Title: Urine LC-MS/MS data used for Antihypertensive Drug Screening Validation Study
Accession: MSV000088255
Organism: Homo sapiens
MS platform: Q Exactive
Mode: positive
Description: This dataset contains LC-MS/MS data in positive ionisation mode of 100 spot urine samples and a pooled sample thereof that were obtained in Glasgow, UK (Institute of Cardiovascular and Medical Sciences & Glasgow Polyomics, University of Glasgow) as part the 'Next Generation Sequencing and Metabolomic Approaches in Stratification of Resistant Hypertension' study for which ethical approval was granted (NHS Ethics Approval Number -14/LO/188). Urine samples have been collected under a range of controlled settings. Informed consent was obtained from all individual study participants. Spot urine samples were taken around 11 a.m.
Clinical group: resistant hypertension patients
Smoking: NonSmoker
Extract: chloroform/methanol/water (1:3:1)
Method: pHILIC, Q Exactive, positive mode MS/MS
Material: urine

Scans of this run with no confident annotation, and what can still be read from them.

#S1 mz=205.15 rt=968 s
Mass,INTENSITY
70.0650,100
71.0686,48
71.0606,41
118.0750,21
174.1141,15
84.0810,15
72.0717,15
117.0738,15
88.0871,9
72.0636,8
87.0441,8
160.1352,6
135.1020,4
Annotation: Fragments with one fitting formula: 88.0871 C3H10N3+, 84.0810 C5H10N+, 71.0606 C3H7N2+, 70.0650 C4H8N+. Often a marker: 84.0810 (lysine or pipecolate immonium), 70.0650 (proline immonium); isomers are possible. No formula scored well. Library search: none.

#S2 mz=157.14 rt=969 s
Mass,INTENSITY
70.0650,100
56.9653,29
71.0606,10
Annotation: No formula scored well. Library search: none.

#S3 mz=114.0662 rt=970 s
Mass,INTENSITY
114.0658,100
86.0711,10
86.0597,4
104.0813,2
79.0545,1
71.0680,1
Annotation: Fragments with one fitting formula: 86.0711 C3H8N3+, 86.0597 C4H8NO+. No formula scored well. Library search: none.

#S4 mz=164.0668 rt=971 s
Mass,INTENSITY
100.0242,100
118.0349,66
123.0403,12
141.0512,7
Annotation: Probably not a sample metabolite as such: magnesium adduct ion, MgC6H10N3O+. (p = 0.56)

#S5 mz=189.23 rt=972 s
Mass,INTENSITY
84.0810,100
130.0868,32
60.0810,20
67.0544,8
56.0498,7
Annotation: No formula scored well. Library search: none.

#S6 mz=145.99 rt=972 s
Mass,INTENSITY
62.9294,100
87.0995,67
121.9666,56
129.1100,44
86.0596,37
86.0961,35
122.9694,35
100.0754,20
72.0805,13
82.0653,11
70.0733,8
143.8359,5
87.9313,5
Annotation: Reads as inorganic or metal-containing ion. A better scan would help confirm this. (p = 0.78)

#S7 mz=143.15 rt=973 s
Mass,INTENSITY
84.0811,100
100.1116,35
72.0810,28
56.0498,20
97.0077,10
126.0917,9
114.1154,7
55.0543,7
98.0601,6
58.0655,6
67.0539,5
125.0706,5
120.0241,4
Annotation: No formula scored well. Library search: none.

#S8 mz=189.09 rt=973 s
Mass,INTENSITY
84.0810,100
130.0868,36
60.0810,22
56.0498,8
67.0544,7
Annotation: Fragments with one fitting formula: 84.0810 C5H10N+, 67.0544 C5H7+, 60.0810 C3H10N+, 56.0498 C3H6N+. Often a marker: 84.0810 (lysine or pipecolate immonium); isomers are possible. No formula scored well. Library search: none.
